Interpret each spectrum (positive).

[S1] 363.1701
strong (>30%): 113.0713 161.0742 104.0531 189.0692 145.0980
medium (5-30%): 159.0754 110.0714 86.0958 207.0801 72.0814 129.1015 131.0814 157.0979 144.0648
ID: Ion formula probably C14H27N4O5S+. Eluted at 49 s.
Peak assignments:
- 207.0801 = C7H15N2O3S+
- 189.0692 = C7H13N2O2S+
- 161.0742 = C6H13N2OS+
- 157.0979 = C7H13N2O2+
- 145.0980 = C6H13N2O2+
- 131.0814 = C5H11N2O2+
- 129.1015 = C6H13N2O+
- 113.0713 = C5H9N2O+
- 110.0714 = C5H8N3+
- 104.0531 = C4H10NS+
- 86.0958 = C5H12N+
- 72.0814 = C4H10N+

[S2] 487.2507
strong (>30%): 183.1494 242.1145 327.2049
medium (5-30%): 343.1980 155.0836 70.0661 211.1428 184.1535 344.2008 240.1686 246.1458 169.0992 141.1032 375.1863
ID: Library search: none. No confident formula. Low-mass fragments fit 141.1032 C7H13N2O+, 70.0661 C4H8N+. Often a marker: 70.0661 (proline immonium); isomers are possible. Eluted at 46 s.

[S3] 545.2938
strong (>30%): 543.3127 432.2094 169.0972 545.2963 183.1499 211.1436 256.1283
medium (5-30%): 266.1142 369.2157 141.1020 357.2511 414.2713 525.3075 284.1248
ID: C23H41N6O9+; most likely C23H40N6O9 as [M+H]+. No structure assigned. Eluted at 41 s.
Peak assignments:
- 545.2963 = C23H41N6O9+ (precursor)
- 432.2094 = C17H30N5O8+
- 357.2511 = C17H33N4O4+
- 284.1248 = C12H18N3O5+
- 266.1142 = C12H16N3O4+
- 211.1436 = C11H19N2O2+
- 183.1499 = C10H19N2O+
- 169.0972 = C8H13N2O2+
- 141.1020 = C7H13N2O+

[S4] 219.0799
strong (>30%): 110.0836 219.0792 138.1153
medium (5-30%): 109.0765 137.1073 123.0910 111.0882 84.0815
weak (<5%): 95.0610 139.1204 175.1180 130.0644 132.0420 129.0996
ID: Ion formula probably C8H15N2O3S+. Eluted at 21 s.
Peak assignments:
- 219.0792 = C8H15N2O3S+ (precursor)
- 137.1073 = C8H13N2+ loss of H2O3S
- 123.0910 = C7H11N2+ loss of CH4O3S
- 109.0765 = C6H9N2+
- 95.0610 = C5H7N2+
- 84.0815 = C5H10N+

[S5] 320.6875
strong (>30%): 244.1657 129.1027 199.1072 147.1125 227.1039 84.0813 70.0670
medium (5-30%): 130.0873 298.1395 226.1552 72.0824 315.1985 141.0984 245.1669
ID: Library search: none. No confident formula. Low-mass fragments fit 84.0813 C5H10N+. Often a marker: 84.0813 (lysine or pipecolate immonium); isomers are possible. Eluted at 50 s.

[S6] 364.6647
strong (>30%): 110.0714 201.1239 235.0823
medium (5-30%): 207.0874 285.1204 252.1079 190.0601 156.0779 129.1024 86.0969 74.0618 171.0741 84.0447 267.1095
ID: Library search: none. No confident formula. Low-mass fragments fit 110.0714 C5H8N3+, 86.0969 C5H12N+, 84.0447 C4H6NO+. Often a marker: 110.0714 (histidine immonium); isomers are possible. Eluted at 29 s.

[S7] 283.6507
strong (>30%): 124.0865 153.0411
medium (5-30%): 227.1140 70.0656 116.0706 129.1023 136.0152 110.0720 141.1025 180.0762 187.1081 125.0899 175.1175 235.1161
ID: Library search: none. No confident formula. Low-mass fragments fit 70.0656 C4H8N+. Often a marker: 70.0656 (proline immonium); isomers are possible. Eluted at 24 s.

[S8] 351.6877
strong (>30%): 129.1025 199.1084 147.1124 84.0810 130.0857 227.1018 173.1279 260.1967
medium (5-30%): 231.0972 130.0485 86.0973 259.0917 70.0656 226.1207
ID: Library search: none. No confident formula. Low-mass fragments fit 147.1124 C6H15N2O2+, 129.1025 C6H13N2O+, 86.0973 C5H12N+, 84.0810 C5H10N+, 70.0656 C4H8N+. Often a marker: 86.0973 (leucine or isoleucine immonium), 84.0810 (lysine or pipecolate immonium), 70.0656 (proline immonium); isomers are possible. Eluted at 46 s.

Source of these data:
Source given for the study: food metagenome
Mass spectrometer: maXis
Extract: ethanol
Material: beef
Method: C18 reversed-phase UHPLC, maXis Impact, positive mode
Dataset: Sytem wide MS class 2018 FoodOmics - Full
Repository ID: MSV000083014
